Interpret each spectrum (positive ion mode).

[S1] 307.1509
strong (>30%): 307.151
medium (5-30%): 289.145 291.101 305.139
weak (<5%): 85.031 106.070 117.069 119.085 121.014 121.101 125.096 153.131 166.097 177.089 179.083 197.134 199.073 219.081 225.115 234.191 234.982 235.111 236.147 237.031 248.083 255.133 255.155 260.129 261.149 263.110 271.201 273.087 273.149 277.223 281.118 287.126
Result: Tentative composition C15H24NaO5+. RT = 3.1 min

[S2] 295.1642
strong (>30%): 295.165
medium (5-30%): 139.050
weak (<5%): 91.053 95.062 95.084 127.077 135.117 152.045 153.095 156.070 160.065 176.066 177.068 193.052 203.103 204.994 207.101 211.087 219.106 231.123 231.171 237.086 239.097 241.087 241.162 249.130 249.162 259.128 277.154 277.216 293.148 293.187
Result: Tentative composition C15H23N2O4+. This scan alone may not settle the call. RT = 3.1 min

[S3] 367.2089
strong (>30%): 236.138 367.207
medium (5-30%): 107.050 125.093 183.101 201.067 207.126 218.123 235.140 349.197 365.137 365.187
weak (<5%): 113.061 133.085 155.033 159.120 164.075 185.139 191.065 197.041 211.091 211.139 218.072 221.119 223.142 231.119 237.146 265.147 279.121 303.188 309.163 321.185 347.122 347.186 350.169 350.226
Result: Tentative composition C18H32NaO6+. This scan alone may not settle the call. RT = 3.1 min

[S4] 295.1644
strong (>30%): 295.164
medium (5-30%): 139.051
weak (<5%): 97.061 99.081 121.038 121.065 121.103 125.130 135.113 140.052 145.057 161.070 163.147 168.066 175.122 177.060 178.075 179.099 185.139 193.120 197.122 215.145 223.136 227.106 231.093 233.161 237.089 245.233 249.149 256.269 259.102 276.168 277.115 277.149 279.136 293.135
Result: Tentative composition C15H23N2O4+. This scan alone may not settle the call. RT = 3.1 min

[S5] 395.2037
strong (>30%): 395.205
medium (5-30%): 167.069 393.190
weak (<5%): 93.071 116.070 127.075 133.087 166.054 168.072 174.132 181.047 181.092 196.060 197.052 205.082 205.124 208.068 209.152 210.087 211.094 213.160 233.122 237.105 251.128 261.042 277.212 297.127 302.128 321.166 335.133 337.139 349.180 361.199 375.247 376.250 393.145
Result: Composition C19H32NaO7+; not identified further. Another ion of the same compound would help confirm this. RT = 3.1 min

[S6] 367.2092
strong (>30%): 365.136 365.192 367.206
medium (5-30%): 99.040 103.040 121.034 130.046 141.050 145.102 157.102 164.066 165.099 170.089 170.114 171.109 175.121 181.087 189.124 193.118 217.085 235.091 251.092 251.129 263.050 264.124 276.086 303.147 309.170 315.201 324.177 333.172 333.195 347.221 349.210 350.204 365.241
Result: Tentative composition C18H32NaO6+. This scan alone may not settle the call. RT = 3.1 min

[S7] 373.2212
strong (>30%): 211.169 [C13H23O2+]
medium (5-30%): 135.116 [C10H15+] 175.148 [C13H19+] 193.160 [C13H21O+] 212.172
weak (<5%): 89.060 109.102 [C8H13+] 119.084 133.086 194.159
Result: Tentatively CC1=C(CCC(C)OC2OC(CO)C(O)C(O)C2O)C(C)(C)CC(=O)C1 or a related isomer (C19H32O7, [M+H]+). Class: Fatty Acyls. Confidence 0.55. RT = 3.1 min.
Candidates for C19H32O7 [M+H]+, with the chance of each: CC1=C(CCC(C)OC2OC(CO)C(O)C(O)C2O)C(C)(C)CC(=O)C1: 55%; something else: 45%

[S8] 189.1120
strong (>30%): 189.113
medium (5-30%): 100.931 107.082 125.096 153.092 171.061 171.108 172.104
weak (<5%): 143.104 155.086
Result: Likely formula C9H16O4 ([M+H]+, ion C9H17O4+). RT = 3.1 min

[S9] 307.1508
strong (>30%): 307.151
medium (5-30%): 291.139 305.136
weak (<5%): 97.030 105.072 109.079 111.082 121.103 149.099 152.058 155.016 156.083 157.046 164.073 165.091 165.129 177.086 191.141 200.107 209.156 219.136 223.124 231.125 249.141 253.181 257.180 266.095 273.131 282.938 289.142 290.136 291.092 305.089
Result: Tentative composition C15H24NaO5+. RT = 3.1 min

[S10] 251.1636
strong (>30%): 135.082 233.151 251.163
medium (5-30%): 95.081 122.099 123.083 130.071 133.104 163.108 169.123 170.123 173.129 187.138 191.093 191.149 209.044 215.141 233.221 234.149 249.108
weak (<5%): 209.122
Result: Composition C15H23O3+; not identified further. RT = 3.1 min

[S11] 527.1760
strong (>30%): 181.050 [C9H9O4+]
medium (5-30%): 182.052 185.080 [C9H13O4+] 199.058 325.091 [C15H17O8+] 343.102 [C15H19O9+]
weak (<5%): 344.104
Result: Tentatively COc1cc(C(=O)OCC2OC(Oc3cc(OC)c(OC)c(OC)c3)C(O)C(O)C2O)cc(OC)c1O or a related isomer (C24H30O13, [M+H]+). Class: Tannins. Confidence 0.53. RT = 3.2 min.
Candidates for C24H30O13 [M+H]+, with the chance of each: COc1cc(C(=O)OCC2OC(Oc3cc(OC)c(OC)c(OC)c3)C(O)C(O)C2O)cc(OC)c1O: 12%; COc1cc(OC)c(OC2OC(COC(=O)c3cc(OC)c(O)c(OC)c3)C(O)C(O)C2O)c(OC)c1 (in silico): 4%; something else: 84%

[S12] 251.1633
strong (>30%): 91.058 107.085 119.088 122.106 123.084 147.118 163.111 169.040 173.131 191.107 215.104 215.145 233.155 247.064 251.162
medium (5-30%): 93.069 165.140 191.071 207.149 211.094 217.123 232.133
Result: Composition C15H23O3+; not identified further. RT = 3.2 min

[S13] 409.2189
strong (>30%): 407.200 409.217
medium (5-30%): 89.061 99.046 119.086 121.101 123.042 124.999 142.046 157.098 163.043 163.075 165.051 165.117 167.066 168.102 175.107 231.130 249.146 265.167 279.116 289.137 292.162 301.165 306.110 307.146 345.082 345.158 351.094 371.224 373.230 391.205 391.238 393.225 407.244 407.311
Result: Tentative composition C20H34NaO7+. RT = 3.2 min

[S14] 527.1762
strong (>30%): 181.049 [C9H9O4+]
medium (5-30%): 182.052 185.080 [C9H13O4+] 199.060 [C9H11O5+] 325.094 [C15H17O8+] 343.103 [C15H19O9+]
weak (<5%): 153.057 183.054 186.082 344.110
Result: Tentatively COc1cc(C(=O)OCC2OC(Oc3cc(OC)c(OC)c(OC)c3)C(O)C(O)C2O)cc(OC)c1O or a related isomer (C24H30O13, [M+H]+). Class: Tannins. Confidence 0.53. RT = 3.2 min.
Candidates for C24H30O13 [M+H]+, with the chance of each: COc1cc(C(=O)OCC2OC(Oc3cc(OC)c(OC)c(OC)c3)C(O)C(O)C2O)cc(OC)c1O: 12%; COc1cc(OC)c(OC2OC(COC(=O)c3cc(OC)c(O)c(OC)c3)C(O)C(O)C2O)c(OC)c1 (in silico): 4%; something else: 84%

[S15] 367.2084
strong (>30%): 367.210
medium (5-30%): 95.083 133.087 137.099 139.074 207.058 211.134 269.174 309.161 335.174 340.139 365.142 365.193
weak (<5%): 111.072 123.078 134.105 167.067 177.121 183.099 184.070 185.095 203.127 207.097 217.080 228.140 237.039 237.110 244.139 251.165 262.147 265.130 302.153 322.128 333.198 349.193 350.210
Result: Tentative composition C18H32NaO6+. This scan alone may not settle the call. RT = 3.2 min

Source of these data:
Sample origin: Homo sapiens
Instrument: maXis
Preparation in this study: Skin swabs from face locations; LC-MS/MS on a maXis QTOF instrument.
Material: facial skin swab
Time: day 1, 8 hours after first use
Treatment: Colgate facial cleanser
Dataset: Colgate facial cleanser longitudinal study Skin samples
